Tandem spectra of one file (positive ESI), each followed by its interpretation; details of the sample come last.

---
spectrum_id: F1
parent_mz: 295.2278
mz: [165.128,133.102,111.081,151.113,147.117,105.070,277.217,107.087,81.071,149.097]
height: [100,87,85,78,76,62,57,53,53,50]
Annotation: A weak lead: FA 18:3;O, C18H30O3, [M+H]+. Observed at 5.4 min.
Assigned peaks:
- m/z 277.217 C18H29O2+ (loss of H2O)
- m/z 165.128 C11H17O+
- m/z 151.113 C10H15O+
- m/z 149.097 C10H13O+
- m/z 147.117 C11H15+
- m/z 133.102 C10H13+
- m/z 111.081 C7H11O+
- m/z 107.087 C8H11+
- m/z 105.070 C8H9+
- m/z 81.071 C6H9+

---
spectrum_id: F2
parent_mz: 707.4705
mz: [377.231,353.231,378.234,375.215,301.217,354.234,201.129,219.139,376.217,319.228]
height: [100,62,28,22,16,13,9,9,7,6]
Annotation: Formula candidates: C35H67N2O12+ (score 0.09, explains 91%). Observed at 5.5 min.

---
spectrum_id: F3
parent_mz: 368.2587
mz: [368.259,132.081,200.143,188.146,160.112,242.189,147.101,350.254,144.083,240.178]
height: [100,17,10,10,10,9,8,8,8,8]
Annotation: Small ions: 132.081 C9H10N+. Observed at 5.9 min.

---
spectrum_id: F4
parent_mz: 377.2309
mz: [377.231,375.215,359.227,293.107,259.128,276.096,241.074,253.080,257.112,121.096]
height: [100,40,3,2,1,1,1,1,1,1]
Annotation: Composition C20H34NaO5+; not identified further. This scan alone may not settle the call. Observed at 5.5 min.

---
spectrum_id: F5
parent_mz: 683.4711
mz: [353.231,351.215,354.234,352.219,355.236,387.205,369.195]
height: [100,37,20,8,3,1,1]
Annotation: Ion formula probably C36H68NaO10+. Observed at 5.2 min.

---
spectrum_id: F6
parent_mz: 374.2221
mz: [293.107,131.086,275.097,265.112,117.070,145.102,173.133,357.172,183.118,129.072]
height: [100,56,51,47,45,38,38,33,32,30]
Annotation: Reads as metal adduct ion. Observed at 5.7 min.

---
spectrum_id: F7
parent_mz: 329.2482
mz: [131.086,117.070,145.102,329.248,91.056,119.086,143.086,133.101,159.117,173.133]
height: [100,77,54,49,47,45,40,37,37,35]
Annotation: Likely the lipid FA 22:5;O (C22H34O3, [M+H-H2O]+). Observed at 7.4 min.
Assigned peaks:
- m/z 329.248 C22H33O2+ precursor
- m/z 173.133 C13H17+
- m/z 159.117 C12H15+
- m/z 145.102 C11H13+
- m/z 143.086 C11H11+
- m/z 133.101 C10H13+
- m/z 131.086 C10H11+
- m/z 119.086 C9H11+
- m/z 117.070 C9H9+

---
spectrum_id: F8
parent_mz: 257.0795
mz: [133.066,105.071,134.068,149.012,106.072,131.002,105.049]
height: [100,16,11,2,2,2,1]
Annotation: Tentatively 1'-Acetoxychavicol acetate, C=CC(OC(C)=O)c1ccc(OC(C)=O)cc1 (C13H14O4, [M+Na]+). Observed at 5.7 min.
Structure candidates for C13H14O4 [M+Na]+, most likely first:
- 1'-Acetoxychavicol acetate, C=CC(OC(C)=O)c1ccc(OC(C)=O)cc1 62%
- 4-hydroxy cinnamyl alcohol diacetate, CC(=O)OCC=Cc1ccc(OC(C)=O)cc1 5%
- not listed 33%
Assigned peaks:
- m/z 133.066 C9H9O+
- m/z 105.071 C8H9+

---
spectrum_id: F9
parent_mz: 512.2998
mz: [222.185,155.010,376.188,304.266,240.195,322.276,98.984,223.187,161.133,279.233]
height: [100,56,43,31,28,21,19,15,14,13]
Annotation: Ion formula probably C28H43NNaO6+. Observed at 4.8 min.
Assigned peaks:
- m/z 376.188 C19H29NaO6+•
- m/z 322.276 C20H36NO2+
- m/z 304.266 C20H34NO+
- m/z 279.233 C18H31O2+
- m/z 240.195 C12H27NNaO2+
- m/z 222.185 C12H25NNaO+
- m/z 161.133 C12H17+

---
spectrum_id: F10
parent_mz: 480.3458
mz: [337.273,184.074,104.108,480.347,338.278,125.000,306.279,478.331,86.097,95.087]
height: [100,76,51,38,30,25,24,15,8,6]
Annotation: Composition C24H51NO6P+; not identified further. This scan alone may not settle the call. Observed at 6.8 min.

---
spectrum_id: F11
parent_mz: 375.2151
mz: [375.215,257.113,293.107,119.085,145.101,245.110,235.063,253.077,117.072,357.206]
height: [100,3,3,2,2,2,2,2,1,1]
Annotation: C20H32NaO5+; most likely C20H32O5 as [M+Na]+. No structure assigned. Observed at 5.5 min.

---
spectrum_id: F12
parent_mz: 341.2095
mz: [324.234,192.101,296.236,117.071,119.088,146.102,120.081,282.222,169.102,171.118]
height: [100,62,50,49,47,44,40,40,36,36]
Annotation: Small ions: 171.118 C13H15+, 169.102 C13H13+, 120.081 C8H10N+, 117.071 C9H9+. Possible markers: 120.081 (phenylalanine immonium). Observed at 6.9 min.

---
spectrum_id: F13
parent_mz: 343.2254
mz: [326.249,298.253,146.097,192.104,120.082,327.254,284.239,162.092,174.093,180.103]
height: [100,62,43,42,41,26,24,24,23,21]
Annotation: Small ions: 120.082 C8H10N+. Possible markers: 120.082 (phenylalanine immonium). Observed at 7.2 min.

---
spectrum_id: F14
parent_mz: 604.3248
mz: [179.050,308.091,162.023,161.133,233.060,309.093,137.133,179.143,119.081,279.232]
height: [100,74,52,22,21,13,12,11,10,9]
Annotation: Ion formula probably C28H50N3O9S+. Class: Carboxylic acids and derivatives. Observed at 5.3 min.
Assigned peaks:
- m/z 179.143 C10H17N3+•
- m/z 162.023 C5H8NO3S+
- m/z 161.133 C12H17+
- m/z 137.133 C10H17+
- m/z 119.081 C4H11N2O2+

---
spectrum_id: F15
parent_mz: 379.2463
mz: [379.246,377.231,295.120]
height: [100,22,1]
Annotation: Ion formula probably C20H36NaO5+. This scan alone may not settle the call. Observed at 5.8 min.

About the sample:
Source given for the study: food metagenome
MS platform: maXis
Study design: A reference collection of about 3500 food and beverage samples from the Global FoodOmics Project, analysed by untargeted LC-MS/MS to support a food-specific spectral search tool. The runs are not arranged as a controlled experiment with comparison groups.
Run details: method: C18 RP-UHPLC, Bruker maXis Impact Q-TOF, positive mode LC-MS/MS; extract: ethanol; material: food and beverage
Data set: Global Foodomics dataset 3500
Keywords: food
